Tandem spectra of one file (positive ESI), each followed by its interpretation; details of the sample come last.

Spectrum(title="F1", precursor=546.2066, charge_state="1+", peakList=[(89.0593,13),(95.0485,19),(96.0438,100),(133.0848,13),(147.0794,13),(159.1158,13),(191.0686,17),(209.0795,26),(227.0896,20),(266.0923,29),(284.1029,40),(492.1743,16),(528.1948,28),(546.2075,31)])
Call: Losses from the precursor: 3 H2O to 492.1743. Small ions: 159.1158 C12H15+, 133.0848 C6H13O3+, 96.0438 C5H6NO+, 95.0485 C6H7O+, 89.0593 C4H9O2+. Tentative formulas, best first: C29H33NNaO8+ 0.46; C24H37NO11P+ 0.45. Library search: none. Eluted at 361 s.

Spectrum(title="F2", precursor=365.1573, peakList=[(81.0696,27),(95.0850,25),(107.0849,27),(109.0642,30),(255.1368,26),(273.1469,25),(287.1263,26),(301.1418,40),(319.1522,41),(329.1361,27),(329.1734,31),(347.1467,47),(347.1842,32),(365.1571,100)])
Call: Losses from the precursor: H2O to 347.1467, 2 H2O to 329.1361, CH2O2 to 319.1522, CH2O2 + H2O to 301.1418. C19H25O7+; most likely C19H24O7 as [M+H]+. No structure assigned. Eluted at 361 s.

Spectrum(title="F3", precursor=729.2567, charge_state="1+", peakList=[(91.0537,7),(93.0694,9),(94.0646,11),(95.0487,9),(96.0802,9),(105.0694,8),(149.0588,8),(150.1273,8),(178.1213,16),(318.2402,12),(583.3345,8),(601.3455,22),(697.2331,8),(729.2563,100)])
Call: Small ions: 150.1273 C10H16N+, 105.0694 C8H9+, 96.0802 C6H10N+, 95.0487 C6H7O+, 94.0646 C6H8N+, 93.0694 C7H9+, 91.0537 C7H7+. Often a marker: 91.0537 (benzyl or tropylium); isomers are possible. No confident formula. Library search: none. Eluted at 363 s.

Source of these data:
Source given for the study: environmental samples
MS platform: Q Exactive
Preparation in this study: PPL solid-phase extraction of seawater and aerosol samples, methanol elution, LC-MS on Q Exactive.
Material: seawater dissolved organic matter
Extract: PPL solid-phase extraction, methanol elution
Time: bloom 3
Study: IIN - MART2018 Sea Spray Aerosol
